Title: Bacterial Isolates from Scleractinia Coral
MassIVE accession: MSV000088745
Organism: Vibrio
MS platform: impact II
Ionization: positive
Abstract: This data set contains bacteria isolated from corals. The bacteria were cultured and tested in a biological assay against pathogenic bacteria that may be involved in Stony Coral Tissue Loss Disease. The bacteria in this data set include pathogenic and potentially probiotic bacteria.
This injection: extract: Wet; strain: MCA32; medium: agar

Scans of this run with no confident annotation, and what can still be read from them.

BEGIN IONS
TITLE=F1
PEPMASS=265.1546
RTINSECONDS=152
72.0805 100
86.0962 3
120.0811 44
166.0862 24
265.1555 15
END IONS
Tentatively Valylphenylalanine, CC(C)C(N)C(=O)NC(Cc1ccccc1)C(=O)O or a related isomer (C14H20N2O3, [M+H]+). Estimated probability 0.51.
Ranked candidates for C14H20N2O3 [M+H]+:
- Valylphenylalanine, CC(C)C(N)C(=O)NC(Cc1ccccc1)C(=O)O (0.51)
- other (0.49)
Annotated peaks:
- 265.1555 = C14H21N2O3+ (precursor)
- 166.0862 = C9H12NO2+ (C5H9NO lost)
- 120.0811 = C8H10N+
- 72.0805 = C4H10N+

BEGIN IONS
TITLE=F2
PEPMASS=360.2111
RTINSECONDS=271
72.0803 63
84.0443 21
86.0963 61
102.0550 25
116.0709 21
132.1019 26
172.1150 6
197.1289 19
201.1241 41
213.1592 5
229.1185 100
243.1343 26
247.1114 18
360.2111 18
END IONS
Likely formula C16H29N3O6 ([M+H]+, ion C16H30N3O6+). Estimated probability 0.95.
Ranked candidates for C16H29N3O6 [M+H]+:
- Val-Glu-Ile, CCC(C)C(NC(=O)C(CCC(=O)O)NC(=O)C(N)C(C)C)C(=O)O (0.07)
- Glu-Val-Ile, CCC(C)C(NC(=O)C(NC(=O)C(N)CCC(=O)O)C(C)C)C(=O)O (0.03)
- other (0.90)
Annotated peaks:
- 360.2111 = C16H30N3O6+ (precursor)
- 243.1343 = C11H19N2O4+
- 229.1185 = C10H17N2O4+
- 213.1592 = C11H21N2O2+
- 201.1241 = C9H17N2O3+
- 197.1289 = C10H17N2O2+
- 132.1019 = C6H14NO2+
- 116.0709 = C5H10NO2+
- 102.0550 = C4H8NO2+
- 86.0963 = C5H12N+
- 84.0443 = C4H6NO+
- 72.0803 = C4H10N+

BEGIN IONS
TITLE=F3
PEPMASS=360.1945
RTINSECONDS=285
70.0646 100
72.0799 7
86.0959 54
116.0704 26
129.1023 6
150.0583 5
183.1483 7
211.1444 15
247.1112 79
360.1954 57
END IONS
Tentatively Ile-Pro-Met, CCC(C)C(N)C(=O)N1CCCC1C(=O)NC(CCSC)C(=O)O or a related isomer (C16H29N3O4S, [M+H]+). Estimated probability 0.50.
Annotated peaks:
- 360.1954 = C16H30N3O4S+ (precursor)
- 247.1112 = C10H19N2O3S+
- 211.1444 = C11H19N2O2+
- 183.1483 = C10H19N2O+
- 150.0583 = C5H12NO2S+
- 129.1023 = C6H13N2O+
- 116.0704 = C5H10NO2+
- 86.0959 = C5H12N+
- 72.0799 = C4H10N+
- 70.0646 = C4H8N+

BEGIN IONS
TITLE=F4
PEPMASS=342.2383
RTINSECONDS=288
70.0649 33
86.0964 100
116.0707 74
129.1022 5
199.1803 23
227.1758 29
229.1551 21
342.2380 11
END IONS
Tentatively Ile-Ile-Pro, CCC(C)C(N)C(=O)NC(C(=O)N1CCCC1C(=O)O)C(C)CC or a related isomer (C17H31N3O4, [M+H]+). Estimated probability 0.53.
Ranked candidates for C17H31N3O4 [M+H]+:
- Ile-Ile-Pro, CCC(C)C(N)C(=O)NC(C(=O)N1CCCC1C(=O)O)C(C)CC (0.25)
- Ile-Leu-Pro, CCC(C)C(N)C(=O)NC(CC(C)C)C(=O)N1CCCC1C(=O)O (0.08)
- Leu-Ile-Pro, CCC(C)C(NC(=O)C(N)CC(C)C)C(=O)N1CCCC1C(=O)O (0.05)
- Leu-Leu-Pro, CC(C)CC(N)C(=O)NC(CC(C)C)C(=O)N1CCCC1C(=O)O (0.05)
- other (0.57)
Annotated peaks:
- 342.2380 = C17H32N3O4+ (precursor)
- 229.1551 = C11H21N2O3+
- 227.1758 = C12H23N2O2+
- 199.1803 = C11H23N2O+
- 129.1022 = C6H13N2O+
- 116.0707 = C5H10NO2+
- 86.0964 = C5H12N+
- 70.0649 = C4H8N+

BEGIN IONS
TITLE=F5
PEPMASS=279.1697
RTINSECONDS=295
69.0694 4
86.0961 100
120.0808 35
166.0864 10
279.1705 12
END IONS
Tentatively H-Leu-Phe-OH, CC(C)CC(N)C(=O)NC(Cc1ccccc1)C(=O)O or a related isomer (C15H22N2O3, [M+H]+). Estimated probability 0.53.
Ranked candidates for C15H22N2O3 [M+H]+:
- H-Leu-Phe-OH, CC(C)CC(N)C(=O)NC(Cc1ccccc1)C(=O)O (0.53)
- H-Ile-Phe, CCC(C)C(N)C(=O)NC(Cc1ccccc1)C(=O)O (0.06)
- other (0.41)
Annotated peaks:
- 279.1705 = C15H23N2O3+ (precursor)
- 166.0864 = C9H12NO2+
- 120.0808 = C8H10N+
- 86.0961 = C5H12N+

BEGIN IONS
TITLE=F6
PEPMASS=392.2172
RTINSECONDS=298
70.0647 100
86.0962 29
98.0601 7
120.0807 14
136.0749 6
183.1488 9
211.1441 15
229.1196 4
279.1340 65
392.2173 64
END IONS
Tentatively Ile-Pro-Tyr, CCC(C)C(N)C(=O)N1CCCC1C(=O)NC(Cc1ccc(O)cc1)C(=O)O or a related isomer (C20H29N3O5, [M+H]+). Likely class: Carboxylic acids and derivatives. Estimated probability 0.53.
Ranked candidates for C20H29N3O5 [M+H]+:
- Ile-Pro-Tyr, CCC(C)C(N)C(=O)N1CCCC1C(=O)NC(Cc1ccc(O)cc1)C(=O)O (0.29)
- Leu-Pro-Tyr, CC(C)CC(N)C(=O)N1CCCC1C(=O)NC(Cc1ccc(O)cc1)C(=O)O (0.15)
- other (0.56)
Annotated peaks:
- 392.2173 = C20H30N3O5+ (precursor)
- 279.1340 = C14H19N2O4+
- 211.1441 = C11H19N2O2+
- 183.1488 = C10H19N2O+
- 136.0749 = C8H10NO+
- 120.0807 = C8H10N+
- 98.0601 = C5H8NO+
- 86.0962 = C5H12N+
- 70.0647 = C4H8N+

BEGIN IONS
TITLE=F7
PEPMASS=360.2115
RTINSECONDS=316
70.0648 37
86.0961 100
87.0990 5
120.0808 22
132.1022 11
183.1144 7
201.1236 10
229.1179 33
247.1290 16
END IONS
Tentatively Leu-Asp-Ile, CCC(C)C(NC(=O)C(CC(=O)O)NC(=O)C(N)CC(C)C)C(=O)O or a related isomer (C16H29N3O6, [M+H]+). Estimated probability 0.51.
Ranked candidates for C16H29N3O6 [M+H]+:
- Ile-Asp-Ile, CCC(C)C(N)C(=O)NC(CC(=O)O)C(=O)NC(C(=O)O)C(C)CC (0.13)
- Leu-Asp-Ile, CCC(C)C(NC(=O)C(CC(=O)O)NC(=O)C(N)CC(C)C)C(=O)O (0.08)
- Ile-Asp-Leu, CCC(C)C(N)C(=O)NC(CC(=O)O)C(=O)NC(CC(C)C)C(=O)O (0.06)
- Leu-Asp-Leu, CC(C)CC(N)C(=O)NC(CC(=O)O)C(=O)NC(CC(C)C)C(=O)O (0.06)
- other (0.67)
Annotated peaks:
- 247.1290 = C10H19N2O5+
- 229.1179 = C10H17N2O4+
- 201.1236 = C9H17N2O3+
- 132.1022 = C6H14NO2+
- 120.0808 = C8H10N+
- 86.0961 = C5H12N+
- 70.0648 = C4H8N+

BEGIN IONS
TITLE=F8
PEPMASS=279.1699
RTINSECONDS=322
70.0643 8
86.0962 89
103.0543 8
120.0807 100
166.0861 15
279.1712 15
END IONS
Tentatively H-Leu-Phe-OH, CC(C)CC(N)C(=O)NC(Cc1ccccc1)C(=O)O or a related isomer (C15H22N2O3, [M+H]+). Estimated probability 0.52.
Ranked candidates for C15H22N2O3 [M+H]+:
- H-Leu-Phe-OH, CC(C)CC(N)C(=O)NC(Cc1ccccc1)C(=O)O (0.52)
- H-Ile-Phe, CCC(C)C(N)C(=O)NC(Cc1ccccc1)C(=O)O (0.06)
- other (0.42)
Annotated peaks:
- 279.1712 = C15H23N2O3+ (precursor)
- 166.0861 = C9H12NO2+
- 120.0807 = C8H10N+
- 103.0543 = C8H7+
- 86.0962 = C5H12N+
- 70.0643 = C4H8N+

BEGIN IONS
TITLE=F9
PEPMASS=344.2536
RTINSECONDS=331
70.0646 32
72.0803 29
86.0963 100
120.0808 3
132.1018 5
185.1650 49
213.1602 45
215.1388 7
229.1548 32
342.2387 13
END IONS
Tentatively Val-Leu-Ile, CCC(C)C(NC(=O)C(CC(C)C)NC(=O)C(N)C(C)C)C(=O)O or a related isomer (C17H33N3O4, [M+H]+). Estimated probability 0.51.
Ranked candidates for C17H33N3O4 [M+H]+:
- Val-Ile-Ile, CCC(C)C(NC(=O)C(NC(=O)C(N)C(C)C)C(C)CC)C(=O)O (0.06)
- Val-Ile-Leu, CCC(C)C(NC(=O)C(N)C(C)C)C(=O)NC(CC(C)C)C(=O)O (0.04)
- Val-Leu-Ile, CCC(C)C(NC(=O)C(CC(C)C)NC(=O)C(N)C(C)C)C(=O)O (0.03)
- other (0.87)
Annotated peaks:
- 229.1548 = C11H21N2O3+
- 215.1388 = C10H19N2O3+
- 213.1602 = C11H21N2O2+
- 185.1650 = C10H21N2O+
- 132.1018 = C6H14NO2+
- 86.0963 = C5H12N+
- 72.0803 = C4H10N+
- 70.0646 = C4H8N+

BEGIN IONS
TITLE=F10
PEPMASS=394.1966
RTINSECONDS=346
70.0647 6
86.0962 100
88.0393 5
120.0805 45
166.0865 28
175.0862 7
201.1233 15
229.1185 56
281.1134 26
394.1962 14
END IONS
Likely formula C19H27N3O6 ([M+H]+, ion C19H28N3O6+). Estimated probability 0.98.
Ranked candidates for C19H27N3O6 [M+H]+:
- Ile-Asp-Phe, CCC(C)C(N)C(=O)NC(CC(=O)O)C(=O)NC(Cc1ccccc1)C(=O)O (0.30)
- Leu-Asp-Phe, CC(C)CC(N)C(=O)NC(CC(=O)O)C(=O)NC(Cc1ccccc1)C(=O)O (0.12)
- other (0.58)
Annotated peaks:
- 394.1962 = C19H28N3O6+ (precursor)
- 281.1134 = C13H17N2O5+
- 229.1185 = C10H17N2O4+
- 201.1233 = C9H17N2O3+
- 175.0862 = C10H11N2O+
- 166.0865 = C9H12NO2+
- 120.0805 = C8H10N+
- 88.0393 = C3H6NO2+
- 86.0962 = C5H12N+
- 70.0647 = C4H8N+

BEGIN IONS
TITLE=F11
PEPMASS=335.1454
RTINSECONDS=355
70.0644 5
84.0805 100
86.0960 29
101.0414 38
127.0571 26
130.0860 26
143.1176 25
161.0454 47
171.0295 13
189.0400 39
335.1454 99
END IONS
[M+H]+ of C14H26N2O3S2; best candidate, uncertain: Lipoyllysine, NC(CCCCNC(=O)CCCCC1CCSS1)C(=O)O. Estimated probability 0.64.
Ranked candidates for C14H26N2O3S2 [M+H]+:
- Lipoyllysine, NC(CCCCNC(=O)CCCCC1CCSS1)C(=O)O (0.64)
- 6-amino-2-[5-(dithiolan-3-yl)pentanoylamino]hexanoic acid, NCCCCC(NC(=O)CCCCC1CCSS1)C(=O)O (0.05)
- other (0.31)
Annotated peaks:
- 335.1454 = C14H27N2O3S2+ (precursor)
- 189.0400 = C8H13OS2+
- 171.0295 = C8H11S2+
- 161.0454 = C7H13S2+
- 143.1176 = C7H15N2O+
- 130.0860 = C6H12NO2+
- 127.0571 = C7H11S+
- 101.0414 = C5H9S+
- 86.0960 = C5H12N+
- 84.0805 = C5H10N+
- 70.0644 = C4H8N+

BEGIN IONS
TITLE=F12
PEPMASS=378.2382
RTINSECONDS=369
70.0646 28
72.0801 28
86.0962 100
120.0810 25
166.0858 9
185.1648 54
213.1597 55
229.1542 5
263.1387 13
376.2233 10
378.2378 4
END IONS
Tentatively Leu-Val-Phe, CC(C)CC(N)C(=O)NC(C(=O)NC(Cc1ccccc1)C(=O)O)C(C)C or a related isomer (C20H31N3O4, [M+H]+). Estimated probability 0.52.
Ranked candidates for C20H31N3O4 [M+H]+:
- Leu-Val-Phe, CC(C)CC(N)C(=O)NC(C(=O)NC(Cc1ccccc1)C(=O)O)C(C)C (0.18)
- Ile-Val-Phe, CCC(C)C(N)C(=O)NC(C(=O)NC(Cc1ccccc1)C(=O)O)C(C)C (0.09)
- Val-Ile-Phe, CCC(C)C(NC(=O)C(N)C(C)C)C(=O)NC(Cc1ccccc1)C(=O)O (0.03)
- other (0.70)
Annotated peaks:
- 378.2378 = C20H32N3O4+ (precursor)
- 263.1387 = C14H19N2O3+
- 229.1542 = C11H21N2O3+
- 213.1597 = C11H21N2O2+
- 185.1648 = C10H21N2O+
- 166.0858 = C9H12NO2+
- 120.0810 = C8H10N+
- 86.0962 = C5H12N+
- 72.0801 = C4H10N+
- 70.0646 = C4H8N+

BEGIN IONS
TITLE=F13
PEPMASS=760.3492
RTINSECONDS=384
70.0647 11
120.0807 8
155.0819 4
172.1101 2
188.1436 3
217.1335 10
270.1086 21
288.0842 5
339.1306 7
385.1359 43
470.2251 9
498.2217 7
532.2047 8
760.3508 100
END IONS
Tentative composition C33H51N7NaO12+. Another ion of the same compound would help confirm this. Estimated probability 0.60.
Annotated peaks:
- 760.3508 = C33H51N7NaO12+ (precursor)
- 532.2047 = C24H30N5O9+
- 270.1086 = C11H16N3O5+
- 217.1335 = C13H17N2O+
- 188.1436 = C13H18N+
- 172.1101 = C10H15NNa+
- 155.0819 = C7H11N2O2+
- 120.0807 = C8H10N+
- 70.0647 = C4H8N+

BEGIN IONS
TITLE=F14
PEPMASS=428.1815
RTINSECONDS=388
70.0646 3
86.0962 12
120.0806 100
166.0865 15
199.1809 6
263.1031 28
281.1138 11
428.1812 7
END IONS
Tentatively Phe-Asp-Phe, NC(Cc1ccccc1)C(=O)NC(CC(=O)O)C(=O)NC(Cc1ccccc1)C(=O)O or a related isomer (C22H25N3O6, [M+H]+). Estimated probability 0.65.
Ranked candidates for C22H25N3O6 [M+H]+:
- Phe-Asp-Phe, NC(Cc1ccccc1)C(=O)NC(CC(=O)O)C(=O)NC(Cc1ccccc1)C(=O)O (0.65)
- other (0.35)
Annotated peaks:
- 428.1812 = C22H26N3O6+ (precursor)
- 281.1138 = C13H17N2O5+
- 263.1031 = C13H15N2O4+
- 166.0865 = C9H12NO2+
- 120.0806 = C8H10N+
- 86.0962 = C5H12N+

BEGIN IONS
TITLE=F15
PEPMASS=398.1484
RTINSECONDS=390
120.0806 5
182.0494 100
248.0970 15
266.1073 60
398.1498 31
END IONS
[M+H]+ of C16H23N5O5S; best candidate, uncertain: 2-Methylthioribosyl-trans-zeatin, CSc1nc(NCC=C(C)CO)c2ncn(C3OC(CO)C(O)C3O)c2n1. Estimated probability 0.70.
Ranked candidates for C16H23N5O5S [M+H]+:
- 2-Methylthioribosyl-trans-zeatin, CSc1nc(NCC=C(C)CO)c2ncn(C3OC(CO)C(O)C3O)c2n1 (0.70)
- other (0.30)
Annotated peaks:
- 398.1498 = C16H24N5O5S+ (precursor)
- 266.1073 = C11H16N5OS+
- 248.0970 = C11H14N5S+
- 182.0494 = C6H8N5S+
- 120.0806 = C8H10N+

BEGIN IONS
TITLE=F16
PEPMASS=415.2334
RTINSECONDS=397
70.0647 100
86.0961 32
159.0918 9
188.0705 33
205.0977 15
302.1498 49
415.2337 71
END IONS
Tentatively CCC(C)C(N)C(=O)N1CCCC1C(=O)NC(Cc1c[nH]c2ccccc12)C(=O)O or a related isomer (C22H30N4O4, [M+H]+). Estimated probability 0.52.
Ranked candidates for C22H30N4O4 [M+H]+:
- CC(C)CC(N)C(=O)N1CCCC1C(=O)NC(Cc1c[nH]c2ccccc12)C(=O)O (0.17)
- CCC(C)C(N)C(=O)N1CCCC1C(=O)NC(Cc1c[nH]c2ccccc12)C(=O)O (0.06)
- other (0.77)
Annotated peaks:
- 415.2337 = C22H31N4O4+ (precursor)
- 302.1498 = C16H20N3O3+
- 205.0977 = C11H13N2O2+
- 188.0705 = C11H10NO2+
- 159.0918 = C10H11N2+
- 86.0961 = C5H12N+
- 70.0647 = C4H8N+

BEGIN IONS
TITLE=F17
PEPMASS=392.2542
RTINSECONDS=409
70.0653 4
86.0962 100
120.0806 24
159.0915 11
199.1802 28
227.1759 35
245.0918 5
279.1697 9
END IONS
Tentatively Leu-Leu-Phe, CC(C)CC(N)C(=O)NC(CC(C)C)C(=O)NC(Cc1ccccc1)C(=O)O or a related isomer (C21H33N3O4, [M+H]+). Estimated probability 0.52.
Ranked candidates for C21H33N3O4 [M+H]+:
- Leu-Leu-Phe, CC(C)CC(N)C(=O)NC(CC(C)C)C(=O)NC(Cc1ccccc1)C(=O)O (0.21)
- Ile-Leu-Phe, CCC(C)C(N)C(=O)NC(CC(C)C)C(=O)NC(Cc1ccccc1)C(=O)O (0.05)
- Leu-Ile-Phe, CCC(C)C(NC(=O)C(N)CC(C)C)C(=O)NC(Cc1ccccc1)C(=O)O (0.05)
- Ile-Ile-Phe, CCC(C)C(N)C(=O)NC(C(=O)NC(Cc1ccccc1)C(=O)O)C(C)CC (0.04)
- other (0.65)
Annotated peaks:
- 279.1697 = C15H23N2O3+
- 227.1759 = C12H23N2O2+
- 199.1802 = C11H23N2O+
- 159.0915 = C10H11N2+
- 120.0806 = C8H10N+
- 86.0962 = C5H12N+
- 70.0653 = C4H8N+

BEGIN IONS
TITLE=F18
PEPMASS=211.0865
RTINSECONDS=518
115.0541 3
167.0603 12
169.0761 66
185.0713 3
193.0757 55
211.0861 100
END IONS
[M+H]+ of C13H10N2O, probably 1-acetyl beta carboline, CC(=O)c1nccc2c1[nH]c1ccccc12. Estimated probability 0.74.
Ranked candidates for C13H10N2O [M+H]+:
- 1-acetyl beta carboline, CC(=O)c1nccc2c1[nH]c1ccccc12 (0.74)
- 1-(3H-benzo[e]benzimidazol-2-yl)ethanone, CC(=O)c1nc2c(ccc3ccccc32)[nH]1 (0.05)
- other (0.21)
Annotated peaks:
- 211.0861 = C13H11N2O+ (precursor)
- 193.0757 = C13H9N2+ (H2O lost)
- 185.0713 = C11H9N2O+ (C2H2 lost)
- 169.0761 = C11H9N2+ (C2H2O lost)
- 167.0603 = C11H7N2+ (C2H4O lost)
- 115.0541 = C9H7+ (C4H4N2O lost)

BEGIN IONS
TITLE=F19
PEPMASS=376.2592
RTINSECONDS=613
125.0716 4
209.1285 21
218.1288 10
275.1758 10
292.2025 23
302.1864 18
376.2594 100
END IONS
[M+H]+ of C21H33N3O3; best candidate, uncertain: CC(C)(C)C(=O)Nc1cc(NC(=O)C(C)(C)C)cc(NC(=O)C(C)(C)C)c1. Likely class: Benzene and substituted derivatives. Estimated probability 0.68.
Ranked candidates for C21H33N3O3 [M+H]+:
- CC(C)(C)C(=O)Nc1cc(NC(=O)C(C)(C)C)cc(NC(=O)C(C)(C)C)c1 (0.68)
- other (0.32)
Annotated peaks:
- 376.2594 = C21H34N3O3+ (precursor)
- 302.1864 = C17H24N3O2+ (C4H10O lost)
- 292.2025 = C16H26N3O2+ (C5H8O lost)
- 275.1758 = C16H23N2O2+
- 218.1288 = C12H16N3O+
- 209.1285 = C11H17N2O2+
- 125.0716 = C6H9N2O+

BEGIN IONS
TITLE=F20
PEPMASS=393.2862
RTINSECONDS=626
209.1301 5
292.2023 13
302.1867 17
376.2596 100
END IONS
[M+NH4]+ of C21H33N3O3; best candidate, uncertain: CC(C)(C)C(=O)Nc1cc(NC(=O)C(C)(C)C)cc(NC(=O)C(C)(C)C)c1. Likely class: Benzene and substituted derivatives. Estimated probability 0.65.
Ranked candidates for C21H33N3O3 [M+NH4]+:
- CC(C)(C)C(=O)Nc1cc(NC(=O)C(C)(C)C)cc(NC(=O)C(C)(C)C)c1 (0.65)
- N-[3,5-bis(2-methylbutanoylamino)phenyl]-2-methylbutanamide, CCC(C)C(=O)Nc1cc(NC(=O)C(C)CC)cc(NC(=O)C(C)CC)c1 (0.05)
- other (0.30)
Annotated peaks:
- 376.2596 = C21H34N3O3+ (NH3 lost)
- 302.1867 = C19H26O3+•
- 292.2023 = C16H26N3O2+

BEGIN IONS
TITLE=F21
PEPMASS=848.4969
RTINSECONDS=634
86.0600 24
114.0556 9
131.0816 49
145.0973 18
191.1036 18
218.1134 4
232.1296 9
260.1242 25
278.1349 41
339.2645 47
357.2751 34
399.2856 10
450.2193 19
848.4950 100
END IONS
Likely formula C38H69N7O14 ([M+H]+, ion C38H70N7O14+). Estimated probability 0.88.
Ranked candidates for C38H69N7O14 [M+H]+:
- CCCCCCCCCCCC(O)CC(=O)NC(CCCN(O)C(C)=O)C(=O)NC(CCCN(O)C(C)=O)C(=O)NC(CO)C(=O)NC(CCCN(O)C(C)=O)C(=O)O (in silico) (0.20)
- other (0.80)
Annotated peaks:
- 848.4950 = C38H70N7O14+ (precursor)
- 339.2645 = C19H35N2O3+
- 260.1242 = C10H18N3O5+
- 218.1134 = C8H16N3O4+
- 145.0973 = C6H13N2O2+
- 131.0816 = C5H11N2O2+
- 114.0556 = C5H8NO2+
- 86.0600 = C4H8NO+

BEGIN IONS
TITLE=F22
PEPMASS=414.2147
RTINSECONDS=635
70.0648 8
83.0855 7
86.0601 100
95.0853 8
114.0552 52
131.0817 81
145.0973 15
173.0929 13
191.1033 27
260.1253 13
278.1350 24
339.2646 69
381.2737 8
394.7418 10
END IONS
Likely formula C21H33N3O3 ([M+K]+, ion C21H33KN3O3+). Another ion of the same compound would help confirm this. Estimated probability 0.72.
Annotated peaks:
- 173.0929 = C7H13N2O3+
- 145.0973 = C6H13N2O2+
- 131.0817 = C5H11N2O2+
- 114.0552 = C5H8NO2+
- 95.0853 = C7H11+
- 86.0601 = C4H8NO+
- 83.0855 = C6H11+
- 70.0648 = C4H8N+

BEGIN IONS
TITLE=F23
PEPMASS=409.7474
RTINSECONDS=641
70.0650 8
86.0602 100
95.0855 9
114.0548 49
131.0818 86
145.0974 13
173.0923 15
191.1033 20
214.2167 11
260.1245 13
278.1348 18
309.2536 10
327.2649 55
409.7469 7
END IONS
Low-mass fragments fit 173.0923 C7H13N2O3+, 145.0974 C6H13N2O2+, 131.0818 C5H11N2O2+, 114.0548 C5H8NO2+, 95.0855 C7H11+, 86.0602 C4H8NO+, 70.0650 C4H8N+.

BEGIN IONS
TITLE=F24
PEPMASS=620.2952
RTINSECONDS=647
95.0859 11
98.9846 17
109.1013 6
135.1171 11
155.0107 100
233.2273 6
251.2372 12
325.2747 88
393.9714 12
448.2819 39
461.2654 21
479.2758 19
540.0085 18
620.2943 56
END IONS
Formula candidates: C25H52NO12P2+ (score 0.14, explains 87%). Losses from the precursor: C2H8NO4P to 479.2758. Low-mass fragments fit 135.1171 C10H15+, 109.1013 C8H13+, 95.0859 C7H11+.

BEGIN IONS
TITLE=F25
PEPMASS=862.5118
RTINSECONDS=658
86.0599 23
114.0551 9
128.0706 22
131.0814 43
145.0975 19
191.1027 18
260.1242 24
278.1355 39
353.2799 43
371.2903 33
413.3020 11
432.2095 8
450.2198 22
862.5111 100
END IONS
Tentative composition C39H72N7O14+. Estimated probability 0.82.
Annotated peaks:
- 862.5111 = C39H72N7O14+ (precursor)
- 432.2095 = C17H30N5O8+
- 353.2799 = C20H37N2O3+
- 260.1242 = C10H18N3O5+
- 191.1027 = C7H15N2O4+
- 145.0975 = C6H13N2O2+
- 131.0814 = C5H11N2O2+
- 128.0706 = C6H10NO2+
- 114.0551 = C5H8NO2+
- 86.0599 = C4H8NO+

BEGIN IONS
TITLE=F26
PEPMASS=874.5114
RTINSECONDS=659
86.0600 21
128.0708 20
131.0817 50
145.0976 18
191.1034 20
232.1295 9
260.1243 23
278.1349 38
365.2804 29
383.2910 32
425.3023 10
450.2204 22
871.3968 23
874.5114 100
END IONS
Tentative composition C40H72N7O14+. Estimated probability 0.59.
Ranked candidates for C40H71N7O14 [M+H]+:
- CCCCCCC=CCCCCCC(O)CC(=O)NC(CCCN(O)C(C)=O)C(=O)NC(CCCN(O)C(C)=O)C(=O)NC(CO)C(=O)NC(CCCN(O)C(C)=O)C(=O)O (in silico) (0.12)
- other (0.88)
Annotated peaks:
- 874.5114 = C40H72N7O14+ (precursor)
- 365.2804 = C21H37N2O3+
- 260.1243 = C10H18N3O5+
- 145.0976 = C6H13N2O2+
- 131.0817 = C5H11N2O2+
- 128.0708 = C6H10NO2+
- 86.0600 = C4H8NO+

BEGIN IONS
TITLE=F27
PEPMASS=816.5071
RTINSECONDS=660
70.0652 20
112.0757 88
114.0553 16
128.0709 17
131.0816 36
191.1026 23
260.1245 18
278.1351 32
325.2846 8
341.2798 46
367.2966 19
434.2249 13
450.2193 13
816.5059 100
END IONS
Likely formula C38H69N7O12 ([M+H]+, ion C38H70N7O12+). Estimated probability 0.87.
Annotated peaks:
- 816.5059 = C38H70N7O12+ (precursor)
- 450.2193 = C17H32N5O9+
- 367.2966 = C21H39N2O3+
- 341.2798 = C19H37N2O3+
- 325.2846 = C19H37N2O2+
- 191.1026 = C7H15N2O4+
- 131.0816 = C5H11N2O2+
- 128.0709 = C6H10NO2+
- 114.0553 = C5H8NO2+
- 112.0757 = C6H10NO+
- 70.0652 = C4H8N+

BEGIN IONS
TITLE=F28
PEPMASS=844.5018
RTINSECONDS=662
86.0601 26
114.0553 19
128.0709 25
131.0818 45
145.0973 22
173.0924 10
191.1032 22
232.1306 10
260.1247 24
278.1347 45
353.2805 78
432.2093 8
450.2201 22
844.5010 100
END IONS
Likely formula C39H69N7O13 ([M+H]+, ion C39H70N7O13+). Estimated probability 0.87.
Ranked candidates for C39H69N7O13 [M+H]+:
- CCCCCC=CCCCCCCCC(=O)NC(CCCN(O)C(C)=O)C(=O)NC(CCCN(O)C(C)=O)C(=O)NC(CO)C(=O)NC(CCCN(O)C(C)=O)C(=O)O (in silico) (0.17)
- other (0.83)
Annotated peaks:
- 844.5010 = C39H70N7O13+ (precursor)
- 432.2093 = C17H30N5O8+
- 353.2805 = C20H37N2O3+
- 278.1347 = C10H20N3O6+
- 232.1306 = C10H14N7+
- 173.0924 = C7H13N2O3+
- 145.0973 = C6H13N2O2+
- 131.0818 = C5H11N2O2+
- 128.0709 = C6H10NO2+
- 114.0553 = C5H8NO2+
- 86.0601 = C4H8NO+

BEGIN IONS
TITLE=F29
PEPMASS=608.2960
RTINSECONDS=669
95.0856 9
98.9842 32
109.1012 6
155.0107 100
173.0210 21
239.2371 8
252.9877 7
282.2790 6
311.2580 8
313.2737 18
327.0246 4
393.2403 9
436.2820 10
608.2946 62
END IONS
Low-mass fragments fit 109.1012 C8H13+, 95.0856 C7H11+.
